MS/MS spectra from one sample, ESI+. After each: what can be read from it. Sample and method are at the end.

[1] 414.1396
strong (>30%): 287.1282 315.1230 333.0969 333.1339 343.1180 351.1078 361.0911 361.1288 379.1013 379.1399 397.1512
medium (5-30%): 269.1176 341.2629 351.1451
C18H24NO10+; most likely C18H20O10 as [M+NH4]+. No structure assigned. Observed at 3.8 min.
Peak formulas, by exact mass: 361.0911 = C18H17O8+ loss of 2 H2O + NH3 | 351.1078 = C17H19O8+ loss of CH5NO2 | 333.0969 = C17H17O7+ loss of CH7NO3 | 287.1282 = C17H19O4+ | 269.1176 = C17H17O3+

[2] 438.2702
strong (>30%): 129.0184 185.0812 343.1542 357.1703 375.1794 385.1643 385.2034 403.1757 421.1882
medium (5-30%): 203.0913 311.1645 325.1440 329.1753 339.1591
C20H40NO9+; most likely C20H36O9 as [M+NH4]+. No structure assigned. Much of the strong signal is not assigned to this ion. Observed at 6.6 min.

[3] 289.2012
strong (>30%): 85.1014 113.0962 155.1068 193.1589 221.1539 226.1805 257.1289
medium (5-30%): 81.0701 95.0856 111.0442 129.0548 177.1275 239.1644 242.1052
C15H29O5+; most likely C15H28O5 as [M+H]+. No structure assigned. Observed at 7.4 min.
Peak formulas, by exact mass: 239.1644 = C14H23O3+ loss of CH6O2 | 221.1539 = C14H21O2+ loss of CH8O3 | 193.1589 = C13H21O+ loss of C2H8O4 | 177.1275 = C12H17O+ | 155.1068 = C9H15O2+ | 129.0548 = C6H9O3+ | 113.0962 = C7H13O+ | 111.0442 = C6H7O2+ | 95.0856 = C7H11+ | 85.1014 = C6H13+ | 81.0701 = C6H9+

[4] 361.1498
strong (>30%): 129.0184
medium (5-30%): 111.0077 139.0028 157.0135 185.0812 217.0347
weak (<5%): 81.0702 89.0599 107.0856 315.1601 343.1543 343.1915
C16H25O9+; most likely C16H24O9 as [M+H]+. No structure assigned. Observed at 7.5 min.
Peak formulas, by exact mass: 217.0347 = C8H9O7+ | 185.0812 = C9H13O4+ | 157.0135 = C6H5O5+ | 129.0184 = C5H5O4+ | 111.0077 = C5H3O3+

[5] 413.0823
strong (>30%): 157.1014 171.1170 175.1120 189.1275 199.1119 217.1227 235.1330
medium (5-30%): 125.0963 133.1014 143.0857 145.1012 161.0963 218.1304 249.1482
Low-mass fragments fit 171.1170 C13H15+, 157.1014 C12H13+, 145.1012 C11H13+, 143.0857 C11H11+, 133.1014 C10H13+, 125.0963 C8H13O+. Candidate ion formulas, none certain: C16H22BrN4O4+ (100% of fragment height); C16H17N2O11+ (86% of fragment height). Observed at 7.6 min.

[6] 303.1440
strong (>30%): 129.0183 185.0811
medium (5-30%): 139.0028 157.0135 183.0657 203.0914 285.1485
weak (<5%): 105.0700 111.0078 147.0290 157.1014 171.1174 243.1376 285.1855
C14H23O7+; most likely C14H22O7 as [M+H]+. No structure assigned. Observed at 8.0 min.
Peak formulas, by exact mass: 203.0914 = C9H15O5+ | 185.0811 = C9H13O4+ | 183.0657 = C9H11O4+ | 157.0135 = C6H5O5+ | 147.0290 = C5H7O5+ | 129.0183 = C5H5O4+ | 111.0078 = C5H3O3+

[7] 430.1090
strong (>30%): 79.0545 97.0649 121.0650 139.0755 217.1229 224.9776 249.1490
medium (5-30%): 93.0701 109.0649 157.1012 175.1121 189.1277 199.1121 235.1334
Low-mass fragments fit 157.1012 C12H13+, 139.0755 C8H11O2+, 121.0650 C8H9O+, 109.0649 C7H9O+, 97.0649 C6H9O+, 93.0701 C7H9+, 79.0545 C6H7+. Candidate ion formulas, none certain: C12H26NNaO12P+ (100% of fragment height). Observed at 8.1 min.

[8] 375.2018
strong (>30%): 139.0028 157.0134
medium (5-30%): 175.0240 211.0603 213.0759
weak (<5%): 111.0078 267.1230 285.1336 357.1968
C18H31O8+; most likely C18H30O8 as [M+H]+. No structure assigned. Likely class: Carboxylic acids and derivatives. Observed at 8.5 min.
Peak formulas, by exact mass: 285.1336 = C14H21O6+ loss of C4H10O2 | 213.0759 = C10H13O5+ | 175.0240 = C6H7O6+ | 157.0134 = C6H5O5+

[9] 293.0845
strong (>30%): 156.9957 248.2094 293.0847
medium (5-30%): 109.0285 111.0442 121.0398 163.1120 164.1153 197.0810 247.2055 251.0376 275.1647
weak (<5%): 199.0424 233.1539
[M+H]+ of C15H16O4S; best candidate, uncertain: 4-((4-Isopropoxyphenyl)sulfonyl)phenol, CC(C)Oc1ccc(S(=O)(=O)c2ccc(O)cc2)cc1. Likely class: Benzene and substituted derivatives. Observed at 9.0 min.
Structure candidates for C15H16O4S [M+H]+, most likely first: 4-((4-Isopropoxyphenyl)sulfonyl)phenol, CC(C)Oc1ccc(S(=O)(=O)c2ccc(O)cc2)cc1, p=0.53 | none of these, p=0.47
Peak formulas, by exact mass: 293.0847 = C15H17O4S+ (precursor) | 251.0376 = C12H11O4S+ loss of C3H6 | 197.0810 = C10H13O4+ loss of C5H4S | 163.1120 = C11H15O+ | 156.9957 = C6H5O3S+ | 111.0442 = C6H7O2+ | 109.0285 = C6H5O2+

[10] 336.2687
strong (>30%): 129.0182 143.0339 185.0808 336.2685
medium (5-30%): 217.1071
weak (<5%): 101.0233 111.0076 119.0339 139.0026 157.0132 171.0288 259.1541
Low-mass fragments fit 129.0182 C5H5O4+. Observed at 9.8 min.

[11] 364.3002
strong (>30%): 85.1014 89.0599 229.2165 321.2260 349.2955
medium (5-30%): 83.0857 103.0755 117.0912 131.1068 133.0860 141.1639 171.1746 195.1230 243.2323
Low-mass fragments fit 171.1746 C11H23O+, 141.1639 C10H21+, 133.0860 C6H13O3+, 131.1068 C7H15O2+, 117.0912 C6H13O2+, 103.0755 C5H11O2+, 89.0599 C4H9O2+, 85.1014 C6H13+, 83.0857 C6H11+. Possible markers: 133.0860 (polyethylene glycol unit), 89.0599 (polyethylene glycol unit). Observed at 10.7 min.

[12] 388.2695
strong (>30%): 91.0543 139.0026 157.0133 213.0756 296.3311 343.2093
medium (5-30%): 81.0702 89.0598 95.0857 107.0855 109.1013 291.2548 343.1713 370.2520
C20H38NO6+; most likely C20H34O6 as [M+NH4]+. No structure assigned. This scan alone may not settle the call. Observed at 10.8 min.
Peak formulas, by exact mass: 213.0756 = C10H13O5+ | 157.0133 = C6H5O5+ | 109.1013 = C8H13+ | 107.0855 = C8H11+ | 95.0857 = C7H11+ | 91.0543 = C7H7+ | 89.0598 = C4H9O2+ | 81.0702 = C6H9+

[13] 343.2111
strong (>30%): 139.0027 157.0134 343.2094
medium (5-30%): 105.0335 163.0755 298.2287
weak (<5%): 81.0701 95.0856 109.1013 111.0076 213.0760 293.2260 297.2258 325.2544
Low-mass fragments fit 157.0134 C6H5O5+, 95.0856 C7H11+. Observed at 10.8 min.

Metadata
Source given for the study: environmental samples
Acquired on: Q Exactive
Study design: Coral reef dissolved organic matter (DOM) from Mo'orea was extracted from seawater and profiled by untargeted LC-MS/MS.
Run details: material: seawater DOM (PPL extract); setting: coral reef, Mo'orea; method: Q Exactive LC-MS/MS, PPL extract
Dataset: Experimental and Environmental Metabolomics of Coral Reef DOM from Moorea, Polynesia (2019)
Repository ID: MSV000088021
